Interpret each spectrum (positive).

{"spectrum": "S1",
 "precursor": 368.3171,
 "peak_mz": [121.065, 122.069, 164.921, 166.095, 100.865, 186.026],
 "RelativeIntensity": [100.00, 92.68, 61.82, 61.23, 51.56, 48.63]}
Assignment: Tentative composition C22H42NO3+. This scan alone may not settle the call. Some main peaks are unassigned, so the spectrum may be mixed. tR 112 s. CE 30.

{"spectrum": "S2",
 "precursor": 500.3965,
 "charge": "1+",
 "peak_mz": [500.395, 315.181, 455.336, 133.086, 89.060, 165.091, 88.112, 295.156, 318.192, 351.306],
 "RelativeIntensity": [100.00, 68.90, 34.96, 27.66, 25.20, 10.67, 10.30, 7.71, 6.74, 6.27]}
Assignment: Tentative composition C28H54NO6+. tR 113 s. CE 30.
Assigned peaks: 500.395 = precursor; 351.306 = C26H39+; 318.192 = C15H28NO6+; 315.181 = C16H27O6+; 165.091 = C10H13O2+; 88.112 = C5H14N+

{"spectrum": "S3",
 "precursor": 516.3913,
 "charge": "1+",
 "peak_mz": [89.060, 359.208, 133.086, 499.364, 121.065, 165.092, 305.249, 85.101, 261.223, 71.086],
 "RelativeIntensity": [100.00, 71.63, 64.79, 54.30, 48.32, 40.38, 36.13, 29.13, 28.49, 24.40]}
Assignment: Tentatively CCCCCCCCCCc1ccc(OCCOCCOCCOCCOCCOCCO)cc1 or a related isomer (C28H50O7, [M+NH4]+). tR 113 s. CE 30.
Possible structures for C28H50O7 [M+NH4]+ (probability): CCCCCCCCCCc1ccc(OCCOCCOCCOCCOCCOCCO)cc1: 30%; CCCCCCCC(C)(C)c1ccc(OCCOCCOCCOCCOCCOCCO)cc1 (in silico): 3%; other: 67%
Assigned peaks: 499.364 = C28H51O7+; 359.208 = C18H31O7+; 261.223 = C18H29O+; 165.092 = C10H13O2+; 121.065 = C8H9O+; 85.101 = C6H13+; 71.086 = C5H11+

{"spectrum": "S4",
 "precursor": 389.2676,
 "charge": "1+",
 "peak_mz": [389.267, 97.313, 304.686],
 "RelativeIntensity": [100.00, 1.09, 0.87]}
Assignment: Composition C22H38NaO4+; not identified further. This ion alone may not settle the call. tR 115 s. CE 30.

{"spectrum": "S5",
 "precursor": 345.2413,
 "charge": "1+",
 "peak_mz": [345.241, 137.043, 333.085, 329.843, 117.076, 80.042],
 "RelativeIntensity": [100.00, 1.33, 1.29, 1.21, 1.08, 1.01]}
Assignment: Composition C20H34NaO3+; not identified further. This ion alone may not settle the call. tR 118 s. CE 30.

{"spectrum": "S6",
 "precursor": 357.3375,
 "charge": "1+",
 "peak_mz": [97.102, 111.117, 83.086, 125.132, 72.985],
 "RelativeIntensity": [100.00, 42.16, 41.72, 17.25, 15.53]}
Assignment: Likely formula C22H44O3 ([M+H]+, ion C22H45O3+). tR 199 s. CE 30.
Possible structures for C22H44O3 [M+H]+ (probability): 9-hydroxydocosanoic acid, CCCCCCCCCCCCCC(O)CCCCCCCC(=O)O: 28%; 14-hydroxydocosanoic acid, CCCCCCCCC(O)CCCCCCCCCCCCC(=O)O: 12%; butyl 12-hydroxyoctadecanoate, CCCCCCC(O)CCCCCCCCCCC(=O)OCCCC: 8%; 12-hydroxydocosanoic acid, CCCCCCCCCCC(O)CCCCCCCCCCC(=O)O (in silico): 3%; other: 49%
Assigned peaks: 125.132 = C9H17+; 111.117 = C8H15+; 97.102 = C7H13+; 83.086 = C6H11+

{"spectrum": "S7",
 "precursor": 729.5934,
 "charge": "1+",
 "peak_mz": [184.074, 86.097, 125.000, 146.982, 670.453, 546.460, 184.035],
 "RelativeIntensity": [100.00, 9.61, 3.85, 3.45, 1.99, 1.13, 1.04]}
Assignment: Likely formula C41H81N2O6P ([M+H]+, ion C41H82N2O6P+). Class: Sphingolipids. tR 294 s. CE 30.
Assigned peaks: 184.074 = C5H15NO4P+; 86.097 = C5H12N+

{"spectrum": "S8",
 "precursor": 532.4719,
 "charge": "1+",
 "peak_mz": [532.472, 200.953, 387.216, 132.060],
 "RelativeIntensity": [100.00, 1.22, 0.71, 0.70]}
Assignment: Composition C32H63NNaO3+; not identified further. This ion alone may not settle the call. tR 302 s. CE 30.

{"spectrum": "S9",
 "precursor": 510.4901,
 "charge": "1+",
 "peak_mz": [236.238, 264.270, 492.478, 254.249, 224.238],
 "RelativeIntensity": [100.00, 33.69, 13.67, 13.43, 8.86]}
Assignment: Tentatively the lipid Cer 32:1;O2 (C32H63NO3, [M+H]+). tR 302 s. CE 30.
Assigned peaks: 492.478 = C32H62NO2+; 264.270 = C18H34N+; 254.249 = C16H32NO+; 236.238 = C16H30N+; 224.238 = C15H30N+

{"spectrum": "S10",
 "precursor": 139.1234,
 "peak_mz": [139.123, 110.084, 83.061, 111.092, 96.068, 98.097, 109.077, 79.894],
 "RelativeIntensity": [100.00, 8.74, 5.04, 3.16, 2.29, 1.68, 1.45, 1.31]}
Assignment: Composition C8H15N2+; not identified further. tR 344 s. CE 30.
Possible structures (probability): C4mim, CCCCn1cc[n+](C)c1 as [M]+: 20%; 5-butan-2-yl-2-methyl-1H-imidazole, CCC(C)c1cnc(C)[nH]1 as [M+H]+: 9%; 5-butan-2-yl-1-methylimidazole, CCC(C)c1cncn1C as [M+H]+: 5%; other: 66%
Assigned peaks: 139.123 = precursor; 111.092 = C6H11N2+; 98.097 = C6H12N+; 83.061 = C4H7N2+

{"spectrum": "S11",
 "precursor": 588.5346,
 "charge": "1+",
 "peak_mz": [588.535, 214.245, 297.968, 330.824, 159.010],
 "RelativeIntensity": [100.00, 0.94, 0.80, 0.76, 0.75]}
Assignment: Composition C36H71NNaO3+; not identified further. This ion alone may not settle the call. tR 385 s. CE 30.

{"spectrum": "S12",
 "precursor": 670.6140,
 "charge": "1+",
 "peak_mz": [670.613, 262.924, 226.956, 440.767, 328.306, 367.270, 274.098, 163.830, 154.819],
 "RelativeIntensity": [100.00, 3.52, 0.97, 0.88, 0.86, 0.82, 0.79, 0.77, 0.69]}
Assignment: Likely inorganic or metal-containing ion. tR 463 s. CE 30.

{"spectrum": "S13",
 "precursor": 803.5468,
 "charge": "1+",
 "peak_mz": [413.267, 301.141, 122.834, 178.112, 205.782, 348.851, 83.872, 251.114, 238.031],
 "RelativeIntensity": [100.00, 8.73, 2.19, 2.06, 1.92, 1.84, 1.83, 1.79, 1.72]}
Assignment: Tentative composition C48H76NaO8+. tR 566 s. CE 30.
Assigned peaks: 413.267 = C24H38NaO4+

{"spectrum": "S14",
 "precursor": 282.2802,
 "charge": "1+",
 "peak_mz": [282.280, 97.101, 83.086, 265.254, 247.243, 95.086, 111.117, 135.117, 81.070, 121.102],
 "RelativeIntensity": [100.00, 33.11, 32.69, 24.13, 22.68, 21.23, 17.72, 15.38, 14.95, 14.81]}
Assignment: Tentatively the lipid FA 18:1 amide (C18H35NO, [M+H]+). tR 740 s. CE 30.
Assigned peaks: 282.280 = precursor; 265.254 = C18H33O+; 247.243 = C18H31+; 135.117 = C10H15+; 121.102 = C9H13+; 111.117 = C8H15+; 97.101 = C7H13+; 95.086 = C7H11+; 83.086 = C6H11+; 81.070 = C6H9+

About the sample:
Species: Homo sapiens
Instrument: Thermo Q Exactive Plus Orbitrap
Run details: time: time point 3; material: jejunum lumen supernatant; method: CSH, positive mode; factor: Time point 3
Dataset: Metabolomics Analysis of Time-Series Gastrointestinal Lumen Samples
